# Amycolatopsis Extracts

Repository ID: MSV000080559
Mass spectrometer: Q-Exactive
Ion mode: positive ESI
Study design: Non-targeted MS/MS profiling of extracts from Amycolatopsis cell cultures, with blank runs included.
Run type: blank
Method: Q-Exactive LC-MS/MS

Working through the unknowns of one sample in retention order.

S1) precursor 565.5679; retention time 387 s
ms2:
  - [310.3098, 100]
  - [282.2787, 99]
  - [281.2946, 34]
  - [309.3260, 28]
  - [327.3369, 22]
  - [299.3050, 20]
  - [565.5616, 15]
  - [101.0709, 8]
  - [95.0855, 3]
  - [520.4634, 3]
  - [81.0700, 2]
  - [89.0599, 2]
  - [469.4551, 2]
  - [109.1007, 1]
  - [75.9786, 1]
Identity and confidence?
Fragments: 310.3098 C20H40NO+, 309.3260 C20H41N2+, 282.2787 C18H36NO+, 281.2946 C18H37N2+. Likely N-[2-(hexadecanoylamino)ethyl]octadecanamide, CCCCCCCCCCCCCCCCCC(=O)NCCNC(=O)CCCCCCCCCCCCCCC or a close isomer (C36H72N2O2, [M+H]+). Estimated probability 0.73.
Chance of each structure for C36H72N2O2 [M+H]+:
N-[2-(hexadecanoylamino)ethyl]octadecanamide, CCCCCCCCCCCCCCCCCC(=O)NCCNC(=O)CCCCCCCCCCCCCCC, p=0.73
other, p=0.27

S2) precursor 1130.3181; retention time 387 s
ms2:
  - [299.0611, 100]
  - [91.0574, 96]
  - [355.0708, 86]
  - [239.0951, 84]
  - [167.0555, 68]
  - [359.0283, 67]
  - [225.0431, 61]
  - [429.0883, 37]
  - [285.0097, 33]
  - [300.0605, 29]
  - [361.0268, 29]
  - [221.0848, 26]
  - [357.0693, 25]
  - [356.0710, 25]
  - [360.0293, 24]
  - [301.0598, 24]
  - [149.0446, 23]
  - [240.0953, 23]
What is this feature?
Likely siloxane background ion. Estimated probability 0.95.

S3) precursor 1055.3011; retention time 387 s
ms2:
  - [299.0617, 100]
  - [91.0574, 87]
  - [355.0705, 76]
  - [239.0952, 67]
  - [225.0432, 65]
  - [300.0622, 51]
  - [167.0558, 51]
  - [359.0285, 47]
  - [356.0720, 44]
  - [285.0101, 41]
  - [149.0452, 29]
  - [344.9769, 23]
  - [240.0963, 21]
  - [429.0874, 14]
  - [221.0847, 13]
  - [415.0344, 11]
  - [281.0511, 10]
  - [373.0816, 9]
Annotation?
Likely siloxane background ion. Estimated probability 0.95.

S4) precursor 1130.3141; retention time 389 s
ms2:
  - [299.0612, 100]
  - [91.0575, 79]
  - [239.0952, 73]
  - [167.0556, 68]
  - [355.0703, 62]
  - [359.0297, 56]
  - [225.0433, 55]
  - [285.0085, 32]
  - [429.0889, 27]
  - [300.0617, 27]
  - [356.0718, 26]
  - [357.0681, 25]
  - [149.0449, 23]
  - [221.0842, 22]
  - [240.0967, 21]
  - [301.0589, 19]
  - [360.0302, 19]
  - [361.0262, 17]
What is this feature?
Likely siloxane background ion. Estimated probability 0.95.

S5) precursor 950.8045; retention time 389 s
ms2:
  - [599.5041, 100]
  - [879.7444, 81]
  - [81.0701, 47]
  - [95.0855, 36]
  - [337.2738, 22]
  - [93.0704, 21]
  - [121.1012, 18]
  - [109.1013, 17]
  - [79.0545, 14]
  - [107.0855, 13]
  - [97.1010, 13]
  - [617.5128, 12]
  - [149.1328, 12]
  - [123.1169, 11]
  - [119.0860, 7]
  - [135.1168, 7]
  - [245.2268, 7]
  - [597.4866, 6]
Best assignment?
Fragments: 879.7444 C57H99O6+, 337.2738 C21H37O3+, 121.1012 C9H13+, 95.0855 C7H11+, 93.0704 C7H9+, 81.0701 C6H9+. Tentative composition C57H108NO9+. Estimated probability 0.75.

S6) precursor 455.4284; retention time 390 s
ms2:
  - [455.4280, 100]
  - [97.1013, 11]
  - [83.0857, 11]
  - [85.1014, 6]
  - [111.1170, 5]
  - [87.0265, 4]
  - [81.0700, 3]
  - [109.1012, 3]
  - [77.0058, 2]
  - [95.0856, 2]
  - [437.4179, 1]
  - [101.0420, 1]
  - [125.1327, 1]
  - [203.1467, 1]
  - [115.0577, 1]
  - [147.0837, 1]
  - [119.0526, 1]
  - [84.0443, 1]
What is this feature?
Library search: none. Ranked ion formulas (unconfirmed): C32H55O+, score 0.65; C29H59OS+, score 0.10. If C32H55O+: fragments: 111.1170 C8H15+, 97.1013 C7H13+, 85.1014 C6H13+, 83.0857 C6H11+. Precursor loses H2O to 437.4179.

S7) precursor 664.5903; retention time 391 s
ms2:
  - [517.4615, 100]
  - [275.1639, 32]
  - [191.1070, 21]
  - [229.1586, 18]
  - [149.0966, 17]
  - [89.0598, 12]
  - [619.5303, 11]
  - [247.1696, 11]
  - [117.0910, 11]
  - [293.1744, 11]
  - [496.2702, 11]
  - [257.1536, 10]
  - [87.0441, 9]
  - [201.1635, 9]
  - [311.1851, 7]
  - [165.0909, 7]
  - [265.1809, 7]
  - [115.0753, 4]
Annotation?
Fragment formulas: 517.4615 C34H61O3+, 275.1639 C17H23O3+, 229.1586 C16H21O+, 191.1070 C12H15O2+. Ion C41H78NO5+, likely [M+NH4]+ of C41H74O5; structure open. Estimated probability 0.80.

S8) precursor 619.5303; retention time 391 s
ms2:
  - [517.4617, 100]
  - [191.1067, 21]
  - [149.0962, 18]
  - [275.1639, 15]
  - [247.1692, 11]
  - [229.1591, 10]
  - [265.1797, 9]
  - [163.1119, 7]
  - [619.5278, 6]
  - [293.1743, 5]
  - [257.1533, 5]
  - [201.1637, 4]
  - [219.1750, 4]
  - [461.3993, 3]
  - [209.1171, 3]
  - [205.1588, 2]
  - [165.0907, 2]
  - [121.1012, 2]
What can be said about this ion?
Tentative composition C39H71O5+. This ion alone may not settle the call. Estimated probability 0.69.

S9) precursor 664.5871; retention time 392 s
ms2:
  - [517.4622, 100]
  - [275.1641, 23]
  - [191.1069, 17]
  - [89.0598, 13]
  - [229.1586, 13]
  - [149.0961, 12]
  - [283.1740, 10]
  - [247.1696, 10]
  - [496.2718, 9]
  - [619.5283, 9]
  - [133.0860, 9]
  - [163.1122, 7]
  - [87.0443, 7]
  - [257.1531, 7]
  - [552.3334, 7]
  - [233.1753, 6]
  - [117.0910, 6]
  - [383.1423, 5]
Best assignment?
Assigned ions: 517.4622 C34H61O3+, 275.1641 C17H23O3+. Ion C41H78NO5+, likely [M+NH4]+ of C41H74O5; structure open. Estimated probability 0.79.

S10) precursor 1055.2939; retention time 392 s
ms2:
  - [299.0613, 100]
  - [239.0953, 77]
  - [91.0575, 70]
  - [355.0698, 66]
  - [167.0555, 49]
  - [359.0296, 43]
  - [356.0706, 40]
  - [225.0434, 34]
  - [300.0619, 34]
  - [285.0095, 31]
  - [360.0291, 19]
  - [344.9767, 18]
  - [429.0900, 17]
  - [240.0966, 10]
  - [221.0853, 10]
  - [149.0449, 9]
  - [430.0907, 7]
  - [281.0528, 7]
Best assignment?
Likely siloxane background ion. Estimated probability 0.95.

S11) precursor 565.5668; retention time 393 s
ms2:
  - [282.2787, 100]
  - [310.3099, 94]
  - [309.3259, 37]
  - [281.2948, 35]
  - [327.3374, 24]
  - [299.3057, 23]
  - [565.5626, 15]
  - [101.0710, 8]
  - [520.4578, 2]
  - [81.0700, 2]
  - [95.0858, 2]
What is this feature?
Assigned ions: 327.3374 C20H43N2O+, 310.3099 C20H40NO+, 309.3259 C20H41N2+, 299.3057 C18H39N2O+, 282.2787 C18H36NO+, 281.2948 C18H37N2+. Likely N-[2-(hexadecanoylamino)ethyl]octadecanamide, CCCCCCCCCCCCCCCCCC(=O)NCCNC(=O)CCCCCCCCCCCCCCC or a close isomer (C36H72N2O2, [M+H]+). Likely class: Fatty Acyls. Estimated probability 0.73.
Chance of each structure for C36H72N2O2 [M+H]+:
N-[2-(hexadecanoylamino)ethyl]octadecanamide, CCCCCCCCCCCCCCCCCC(=O)NCCNC(=O)CCCCCCCCCCCCCCC, p=0.73
other, p=0.27

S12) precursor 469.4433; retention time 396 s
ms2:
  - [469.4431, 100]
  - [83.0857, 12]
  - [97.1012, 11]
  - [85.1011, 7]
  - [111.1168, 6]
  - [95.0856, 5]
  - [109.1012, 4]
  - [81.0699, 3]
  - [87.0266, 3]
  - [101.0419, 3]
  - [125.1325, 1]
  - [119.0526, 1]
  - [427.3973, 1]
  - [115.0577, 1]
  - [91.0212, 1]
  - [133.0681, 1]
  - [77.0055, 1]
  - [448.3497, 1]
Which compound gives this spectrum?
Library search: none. Ranked ion formulas (unconfirmed): C33H57O+, score 0.26. By mass alone: 111.1168 C8H15+, 97.1012 C7H13+, 95.0856 C7H11+, 85.1011 C6H13+, 83.0857 C6H11+.

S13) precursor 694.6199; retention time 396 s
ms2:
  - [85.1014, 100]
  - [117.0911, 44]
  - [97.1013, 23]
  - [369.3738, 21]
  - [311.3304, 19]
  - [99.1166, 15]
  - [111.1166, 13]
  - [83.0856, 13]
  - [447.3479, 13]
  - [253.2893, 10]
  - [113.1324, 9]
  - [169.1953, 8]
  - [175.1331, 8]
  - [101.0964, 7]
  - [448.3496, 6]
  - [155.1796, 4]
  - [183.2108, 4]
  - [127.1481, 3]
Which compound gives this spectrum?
Assigned ions: 369.3738 C24H49O2+, 311.3304 C21H43O+, 117.0911 C6H13O2+, 99.1166 C7H15+, 97.1013 C7H13+, 85.1014 C6H13+. Ion C39H84NO8+, likely [M+NH4]+ of C39H80O8; structure open. Likely class: Organooxygen compounds. Estimated probability 0.85.
Chance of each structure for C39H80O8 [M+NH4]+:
CCCCCCCCCCCCCCCCCCOCC(C)OCC(C)OCC(C)OCC(C)OCC(C)OCC(C)OCC(C)O (in silico), p=0.19
CCCCCCCCCCCCCCCCCCOC(C)COC(C)COC(C)COC(C)COC(C)COC(C)COC(C)CO, p=0.07
other, p=0.74

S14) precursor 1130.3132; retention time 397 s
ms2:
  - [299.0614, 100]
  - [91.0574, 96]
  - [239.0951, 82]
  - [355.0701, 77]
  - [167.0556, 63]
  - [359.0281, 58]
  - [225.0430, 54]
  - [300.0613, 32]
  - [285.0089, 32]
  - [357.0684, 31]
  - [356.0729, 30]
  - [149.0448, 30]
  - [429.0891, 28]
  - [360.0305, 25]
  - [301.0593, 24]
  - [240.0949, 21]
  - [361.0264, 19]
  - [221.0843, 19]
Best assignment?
Likely siloxane background ion. Estimated probability 0.95.

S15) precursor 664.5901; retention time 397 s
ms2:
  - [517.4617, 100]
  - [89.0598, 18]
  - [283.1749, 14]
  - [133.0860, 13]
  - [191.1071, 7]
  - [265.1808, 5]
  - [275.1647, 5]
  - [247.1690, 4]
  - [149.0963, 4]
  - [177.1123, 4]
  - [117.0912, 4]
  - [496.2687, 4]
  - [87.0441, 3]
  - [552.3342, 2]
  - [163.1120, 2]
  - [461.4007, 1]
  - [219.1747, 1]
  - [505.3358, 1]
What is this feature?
Assigned ions: 517.4617 C34H61O3+, 275.1647 C17H23O3+, 265.1808 C16H25O3+, 247.1690 C16H23O2+, 191.1071 C12H15O2+, 149.0963 C10H13O+. Tentative composition C41H78NO5+. Estimated probability 0.66.

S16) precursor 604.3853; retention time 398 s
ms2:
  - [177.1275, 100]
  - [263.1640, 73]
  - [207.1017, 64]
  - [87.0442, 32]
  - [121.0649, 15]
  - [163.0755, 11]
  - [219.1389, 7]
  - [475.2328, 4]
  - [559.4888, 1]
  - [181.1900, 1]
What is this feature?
Fragments: 263.1640 C16H23O3+, 207.1017 C12H15O3+, 177.1275 C12H17O+. [M+NH4]+ of C34H50O8, probably Cc1cc(CCC(=O)OCCOCCOCCOC(=O)CCc2cc(C)c(O)c(C(C)(C)C)c2)cc(C(C)(C)C)c1O. Estimated probability 0.85.
Chance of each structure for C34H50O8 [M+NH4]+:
Cc1cc(CCC(=O)OCCOCCOCCOC(=O)CCc2cc(C)c(O)c(C(C)(C)C)c2)cc(C(C)(C)C)c1O, p=0.85
other, p=0.15

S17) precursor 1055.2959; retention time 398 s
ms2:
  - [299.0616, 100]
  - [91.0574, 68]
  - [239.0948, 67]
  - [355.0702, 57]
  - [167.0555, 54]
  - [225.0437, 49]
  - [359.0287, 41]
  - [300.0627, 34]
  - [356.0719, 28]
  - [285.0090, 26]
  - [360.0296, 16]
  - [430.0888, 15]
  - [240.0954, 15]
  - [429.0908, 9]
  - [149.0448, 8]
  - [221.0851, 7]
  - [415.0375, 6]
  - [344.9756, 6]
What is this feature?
Likely siloxane background ion. Estimated probability 0.95.

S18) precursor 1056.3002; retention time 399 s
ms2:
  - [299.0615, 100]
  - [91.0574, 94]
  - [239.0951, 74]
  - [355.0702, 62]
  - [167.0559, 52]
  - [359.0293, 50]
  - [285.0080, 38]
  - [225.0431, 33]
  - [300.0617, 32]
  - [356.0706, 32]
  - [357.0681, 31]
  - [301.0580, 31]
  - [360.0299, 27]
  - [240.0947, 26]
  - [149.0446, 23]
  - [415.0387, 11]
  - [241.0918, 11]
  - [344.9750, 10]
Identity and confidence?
Likely siloxane background ion. Estimated probability 0.95.

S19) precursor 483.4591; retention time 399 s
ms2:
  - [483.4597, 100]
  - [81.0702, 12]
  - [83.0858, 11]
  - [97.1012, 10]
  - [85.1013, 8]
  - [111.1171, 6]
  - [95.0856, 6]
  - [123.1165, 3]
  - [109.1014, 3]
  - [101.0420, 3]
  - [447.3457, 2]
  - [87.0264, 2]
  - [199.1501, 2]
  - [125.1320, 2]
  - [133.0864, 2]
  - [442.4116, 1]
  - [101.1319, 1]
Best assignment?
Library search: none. Ranked ion formulas (unconfirmed): C34H59O+, score 0.42; C31H63OS+, score 0.21. By mass alone: 111.1171 C8H15+, 97.1012 C7H13+, 85.1013 C6H13+, 83.0858 C6H11+, 81.0702 C6H9+.

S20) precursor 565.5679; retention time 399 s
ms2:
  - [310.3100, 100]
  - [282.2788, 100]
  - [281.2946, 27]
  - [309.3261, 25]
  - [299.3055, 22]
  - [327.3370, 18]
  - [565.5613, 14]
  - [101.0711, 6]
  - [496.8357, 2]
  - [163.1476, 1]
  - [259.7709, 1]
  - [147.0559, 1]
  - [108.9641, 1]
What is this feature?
Fragment formulas: 327.3370 C20H43N2O+, 310.3100 C20H40NO+, 309.3261 C20H41N2+, 299.3055 C18H39N2O+, 282.2788 C18H36NO+, 281.2946 C18H37N2+. Likely N-[2-(hexadecanoylamino)ethyl]octadecanamide, CCCCCCCCCCCCCCCCCC(=O)NCCNC(=O)CCCCCCCCCCCCCCC or a close isomer (C36H72N2O2, [M+H]+). Estimated probability 0.73.
Chance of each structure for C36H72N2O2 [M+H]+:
N-[2-(hexadecanoylamino)ethyl]octadecanamide, CCCCCCCCCCCCCCCCCC(=O)NCCNC(=O)CCCCCCCCCCCCCCC, p=0.73
other, p=0.27

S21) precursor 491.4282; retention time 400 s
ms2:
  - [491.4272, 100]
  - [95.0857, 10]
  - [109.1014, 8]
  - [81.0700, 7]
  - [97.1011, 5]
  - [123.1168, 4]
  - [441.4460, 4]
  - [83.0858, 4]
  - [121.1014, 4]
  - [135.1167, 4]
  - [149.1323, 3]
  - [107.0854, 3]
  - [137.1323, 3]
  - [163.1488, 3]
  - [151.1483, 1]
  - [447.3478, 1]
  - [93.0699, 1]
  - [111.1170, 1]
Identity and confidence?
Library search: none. Ranked ion formulas (unconfirmed): C32H59OS+, score 0.34; C35H55O+, score 0.15. By mass alone: 123.1168 C9H15+, 109.1014 C8H13+, 97.1011 C7H13+, 95.0857 C7H11+, 81.0700 C6H9+.

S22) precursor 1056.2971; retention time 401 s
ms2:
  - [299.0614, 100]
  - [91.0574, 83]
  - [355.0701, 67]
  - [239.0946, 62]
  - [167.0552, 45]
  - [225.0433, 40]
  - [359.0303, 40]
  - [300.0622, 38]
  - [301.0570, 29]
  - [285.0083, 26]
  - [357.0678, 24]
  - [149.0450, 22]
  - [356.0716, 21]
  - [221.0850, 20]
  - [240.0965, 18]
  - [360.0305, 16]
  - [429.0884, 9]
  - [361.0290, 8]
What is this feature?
Likely siloxane background ion. Estimated probability 0.95.

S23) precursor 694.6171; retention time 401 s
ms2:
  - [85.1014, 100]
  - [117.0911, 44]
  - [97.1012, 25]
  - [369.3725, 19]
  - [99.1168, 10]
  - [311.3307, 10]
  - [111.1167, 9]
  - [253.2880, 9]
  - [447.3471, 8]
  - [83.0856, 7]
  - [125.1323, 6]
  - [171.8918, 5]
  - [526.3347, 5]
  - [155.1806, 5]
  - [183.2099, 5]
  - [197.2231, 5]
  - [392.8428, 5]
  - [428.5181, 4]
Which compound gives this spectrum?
Fragments: 117.0911 C6H13O2+, 85.1014 C6H13+. Ion C39H84NO8+, likely [M+NH4]+ of C39H80O8; structure open. Estimated probability 0.84.
Chance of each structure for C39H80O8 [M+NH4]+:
CCCCCCCCCCCCCCCCCCOCC(C)OCC(C)OCC(C)OCC(C)OCC(C)OCC(C)OCC(C)O (in silico), p=0.19
CCCCCCCCCCCCCCCCCCOC(C)COC(C)COC(C)COC(C)COC(C)COC(C)COC(C)CO, p=0.07
other, p=0.74

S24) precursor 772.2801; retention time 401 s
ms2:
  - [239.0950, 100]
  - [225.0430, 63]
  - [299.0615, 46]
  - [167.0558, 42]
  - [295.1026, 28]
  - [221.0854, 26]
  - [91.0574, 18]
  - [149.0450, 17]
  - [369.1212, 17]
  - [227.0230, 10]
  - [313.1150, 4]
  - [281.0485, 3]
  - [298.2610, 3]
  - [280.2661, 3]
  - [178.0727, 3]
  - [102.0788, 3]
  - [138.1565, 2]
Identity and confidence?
Likely siloxane background ion. Estimated probability 0.95.

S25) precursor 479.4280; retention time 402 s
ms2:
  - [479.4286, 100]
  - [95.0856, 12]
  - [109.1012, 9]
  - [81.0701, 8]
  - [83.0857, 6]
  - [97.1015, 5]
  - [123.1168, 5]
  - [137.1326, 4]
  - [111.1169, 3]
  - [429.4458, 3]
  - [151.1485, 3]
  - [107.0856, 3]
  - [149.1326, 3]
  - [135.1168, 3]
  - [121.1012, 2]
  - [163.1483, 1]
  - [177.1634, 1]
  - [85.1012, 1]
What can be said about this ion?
Tentative composition C31H59OS+. Estimated probability 0.51.
